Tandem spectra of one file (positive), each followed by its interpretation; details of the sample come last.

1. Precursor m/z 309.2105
- +++ above 30% of base peak: 145.0543 [C4H9N4S+]	227.1327 [C10H19N4S+ (loss of C6H10)]	309.2104 [precursor]
Annotation: Ion formula probably C16H29N4S+. Estimated probability 0.68. RT 8.5 min.
Ranked candidates for C16H28N4S [M+H]+: CN(C)c1nsc(N(C2CCCCC2)C2CCCCC2)n1 (in silico) (0.14); not listed (0.86)

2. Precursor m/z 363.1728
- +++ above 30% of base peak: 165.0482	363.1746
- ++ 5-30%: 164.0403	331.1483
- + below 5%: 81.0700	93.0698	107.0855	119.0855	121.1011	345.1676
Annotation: By mass alone: 121.1011 C9H13+, 119.0855 C9H11+, 107.0855 C8H11+, 93.0698 C7H9+, 81.0700 C6H9+. No formula scored well. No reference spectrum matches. RT 8.6 min.

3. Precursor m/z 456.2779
- +++ above 30% of base peak: 81.0701 [C6H9+]	119.0856 [C9H11+]	131.0856 [C10H11+]	145.1013 [C11H13+]	157.1013 [C12H13+]	201.1273 [C14H17O+]	201.1640 [C15H21+]	285.2210 [C20H29O+]	317.2477 [C21H33O2+]	438.2684 [C24H40NO4S+ (loss of H2O)]
Annotation: Ion formula probably C24H42NO5S+. Estimated probability 0.78. RT 8.6 min.

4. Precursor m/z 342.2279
- +++ above 30% of base peak: 87.0442 [C4H7O2+]	121.0648 [C8H9O+]	163.0755 [C10H11O2+]	207.1017
- ++ 5-30%: 85.0286 [C4H5O2+]	177.1275 [C12H17O+]	269.1383 [C14H21O5+ (loss of C4H11N)]
Annotation: Likely formula C18H28O5 ([M+NH4]+, ion C18H32NO5+). Class: Benzene and substituted derivatives. Estimated probability 0.99. RT 8.7 min.
Ranked candidates for C18H28O5 [M+NH4]+: Cc1cc(CCC(=O)OCCOCCO)cc(C(C)(C)C)c1O (in silico) (0.17); not listed (0.83)

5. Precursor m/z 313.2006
- +++ above 30% of base peak: 81.0700 [C6H9+]	87.0442 [C4H7O2+]	121.0648 [C8H9O+]	137.0599 [C8H9O2+]	149.0233 [C8H5O3+]	207.1015	277.1797 [C17H25O3+ (loss of 2 H2O)]
- ++ 5-30%: 95.0857 [C7H11+]	99.0441 [C5H7O2+]	109.1013 [C8H13+]
Annotation: Ion formula probably C17H29O5+. Estimated probability 0.54. RT 8.9 min.

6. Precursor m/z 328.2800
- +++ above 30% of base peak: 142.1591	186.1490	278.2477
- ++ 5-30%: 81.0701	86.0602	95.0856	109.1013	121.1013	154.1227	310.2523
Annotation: By mass alone: 142.1591 C9H20N+, 121.1013 C9H13+, 109.1013 C8H13+, 95.0856 C7H11+, 86.0602 C4H8NO+, 81.0701 C6H9+. No formula scored well. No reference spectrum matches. RT 9.0 min.

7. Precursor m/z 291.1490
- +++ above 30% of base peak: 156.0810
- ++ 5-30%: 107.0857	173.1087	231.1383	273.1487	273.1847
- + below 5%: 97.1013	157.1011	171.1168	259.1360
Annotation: By mass alone: 156.0810 C11H10N+, 107.0857 C8H11+. Ranked ion formulas (unconfirmed): C19H19N2O+ 0.36. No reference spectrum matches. RT 9.0 min.

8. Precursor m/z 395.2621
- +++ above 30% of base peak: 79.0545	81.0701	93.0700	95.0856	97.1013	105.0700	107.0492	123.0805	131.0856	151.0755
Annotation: Ion formula probably C22H36NO5+. The selected precursor is its M+1 isotope peak. Estimated probability 0.73. RT 9.3 min.

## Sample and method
Source given for the study: environmental samples
MS platform: Q Exactive
Material: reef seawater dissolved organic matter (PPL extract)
Setting: coral reef, Moorea
Extract: solid-phase extraction (PPL)
Study: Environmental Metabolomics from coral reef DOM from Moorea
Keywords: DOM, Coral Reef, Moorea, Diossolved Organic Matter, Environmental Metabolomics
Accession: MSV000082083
